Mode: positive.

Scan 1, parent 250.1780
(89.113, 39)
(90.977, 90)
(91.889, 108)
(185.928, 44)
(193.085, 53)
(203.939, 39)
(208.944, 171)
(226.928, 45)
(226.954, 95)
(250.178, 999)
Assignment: Composition C13H25NNaO2+; not identified further. This ion alone may not settle the call. It comes off at 4.3 min.

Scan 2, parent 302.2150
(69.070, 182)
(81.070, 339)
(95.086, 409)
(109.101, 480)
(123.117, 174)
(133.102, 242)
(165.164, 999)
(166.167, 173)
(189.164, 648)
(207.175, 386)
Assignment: Ion formula probably C16H32NO2S+. It comes off at 4.4 min.
Fragment ions: 69.070 C5H9+ | 81.070 C6H9+ | 95.086 C7H11+ | 109.101 C8H13+ | 123.117 C9H15+ | 133.102 C10H13+ | 165.164 C12H21+ | 189.164 C14H21+ | 207.175 C14H23O+ (loss of C2H9NOS)

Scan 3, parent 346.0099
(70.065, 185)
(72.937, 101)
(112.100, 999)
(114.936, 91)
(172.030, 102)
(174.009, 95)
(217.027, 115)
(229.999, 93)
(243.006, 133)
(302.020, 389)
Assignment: Likely iron adduct ion: FeC10H14N2O8+. This scan alone may not settle the call. It comes off at 4.4 min.

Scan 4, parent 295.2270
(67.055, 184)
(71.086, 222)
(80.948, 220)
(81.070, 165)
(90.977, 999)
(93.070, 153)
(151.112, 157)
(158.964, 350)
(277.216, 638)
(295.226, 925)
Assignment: C18H31O3+; most likely C18H30O3 as [M+H]+. No structure assigned. It comes off at 4.4 min.
Fragment ions: 67.055 C5H7+ | 71.086 C5H11+ | 81.070 C6H9+ | 93.070 C7H9+ | 151.112 C10H15O+ | 277.216 C18H29O2+ (loss of H2O) | 295.226 C18H31O3+ (precursor)

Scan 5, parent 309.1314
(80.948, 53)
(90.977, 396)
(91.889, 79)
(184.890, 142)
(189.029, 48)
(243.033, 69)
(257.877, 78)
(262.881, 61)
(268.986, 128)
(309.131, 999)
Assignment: Composition C14H22NaO6+; not identified further. This ion alone may not settle the call. It comes off at 4.3 min.

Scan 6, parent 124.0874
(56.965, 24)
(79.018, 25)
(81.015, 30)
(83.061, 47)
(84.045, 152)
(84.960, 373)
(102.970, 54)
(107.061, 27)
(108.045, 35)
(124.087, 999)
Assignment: Ion formula probably C6H10N3+. This spectrum alone may not be enough to confirm it. It comes off at 4.3 min.

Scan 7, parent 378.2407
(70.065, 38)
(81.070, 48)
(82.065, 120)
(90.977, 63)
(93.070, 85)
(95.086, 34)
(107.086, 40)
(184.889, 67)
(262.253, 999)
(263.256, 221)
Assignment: Ion formula probably C18H37NO5P+. This scan alone may not settle the call. Some main peaks are unassigned, so the spectrum may be mixed. It comes off at 4.4 min.

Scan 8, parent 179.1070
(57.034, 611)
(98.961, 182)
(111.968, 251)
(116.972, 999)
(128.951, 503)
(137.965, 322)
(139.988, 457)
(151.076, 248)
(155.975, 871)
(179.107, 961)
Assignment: C11H15O2+; most likely C11H14O2 as [M+H]+. No structure assigned. Some main peaks are unassigned, so the spectrum may be mixed. It comes off at 4.5 min.

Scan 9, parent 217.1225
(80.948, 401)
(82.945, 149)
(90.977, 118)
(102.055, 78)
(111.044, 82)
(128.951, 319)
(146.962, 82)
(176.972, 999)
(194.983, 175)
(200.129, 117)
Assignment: Composition C14H17O2+; not identified further. This ion alone may not settle the call. Some main peaks are unassigned, so the spectrum may be mixed. It comes off at 4.4 min.

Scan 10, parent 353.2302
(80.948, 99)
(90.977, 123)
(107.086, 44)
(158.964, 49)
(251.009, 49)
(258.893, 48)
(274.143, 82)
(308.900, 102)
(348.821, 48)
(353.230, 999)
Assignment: Ion formula probably C18H34NaO5+. This scan alone may not settle the call. It comes off at 4.5 min.

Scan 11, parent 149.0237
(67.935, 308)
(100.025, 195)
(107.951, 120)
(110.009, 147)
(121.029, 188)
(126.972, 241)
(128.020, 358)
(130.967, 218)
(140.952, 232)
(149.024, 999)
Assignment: Ion formula probably C8H5O3+. This scan alone may not settle the call. Some main peaks are unassigned, so the spectrum may be mixed. It comes off at 4.4 min.

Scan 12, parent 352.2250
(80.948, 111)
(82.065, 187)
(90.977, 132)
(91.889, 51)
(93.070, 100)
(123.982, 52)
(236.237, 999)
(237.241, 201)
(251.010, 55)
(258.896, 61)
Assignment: Ion formula probably C16H35NO5P+. Some main peaks are unassigned, so the spectrum may be mixed. It comes off at 4.3 min.

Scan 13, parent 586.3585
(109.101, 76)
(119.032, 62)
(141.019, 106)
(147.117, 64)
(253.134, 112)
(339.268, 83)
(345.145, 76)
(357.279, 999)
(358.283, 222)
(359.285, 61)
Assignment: [M+NH4]+ of C30H48O10; a weak lead is chenodeoxycholoyl-24-O-(beta-glucuronate), CC(CCC(=O)OC1OC(C(=O)O)C(O)C(O)C1O)C1CCC2C3C(O)CC4CC(O)CCC4(C)C3CCC12C or something close to it. Class: Steroids and steroid derivatives. It comes off at 4.3 min.
Candidates for C30H48O10 [M+NH4]+, with the chance of each: 0.23 chenodeoxycholoyl-24-O-(beta-glucuronate), CC(CCC(=O)OC1OC(C(=O)O)C(O)C(O)C1O)C1CCC2C3C(O)CC4CC(O)CCC4(C)C3CCC12C | 0.09 hyodeoxycholate 6-O-(beta-glucuronate), CC(CCC(=O)O)C1CCC2C3CC(OC4OC(C(=O)O)C(O)C(O)C4O)C4CC(O)CCC4(C)C3CCC12C | 0.07 CC(CCC(=O)O)C1CCC2C3C(O)CC4CC(OC5OC(C(=O)O)C(O)C(O)C5O)CCC4(C)C3CCC12C | 0.05 deoxycholic acid 3-glucuronide, CC(CCC(=O)O)C1CCC2C3CCC4CC(OC5OC(C(=O)O)C(O)C(O)C5O)CCC4(C)C3CC(O)C12C | 0.04 deoxycholoyl-24-O-(beta-glucuronate), CC(CCC(=O)OC1OC(C(=O)O)C(O)C(O)C1O)C1CCC2C3CCC4CC(O)CCC4(C)C3CC(O)C12C | 0.52 other
Fragment ions: 109.101 C8H13+ | 141.019 C6H5O4+ | 147.117 C11H15+ | 357.279 C24H37O2+

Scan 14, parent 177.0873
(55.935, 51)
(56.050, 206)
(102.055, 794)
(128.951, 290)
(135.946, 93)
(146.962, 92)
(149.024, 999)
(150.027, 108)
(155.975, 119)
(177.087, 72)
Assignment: Composition C6H13N2O4+; not identified further. Some main peaks are unassigned, so the spectrum may be mixed. It comes off at 4.4 min.

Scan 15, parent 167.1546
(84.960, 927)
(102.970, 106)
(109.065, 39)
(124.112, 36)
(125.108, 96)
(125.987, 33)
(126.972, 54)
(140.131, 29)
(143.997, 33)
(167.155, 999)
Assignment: Ion formula probably C10H19N2+. This spectrum alone may not be enough to confirm it. It comes off at 4.2 min.

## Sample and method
Organism or sample type: Homo sapiens
Instrument: Q Exactive
Study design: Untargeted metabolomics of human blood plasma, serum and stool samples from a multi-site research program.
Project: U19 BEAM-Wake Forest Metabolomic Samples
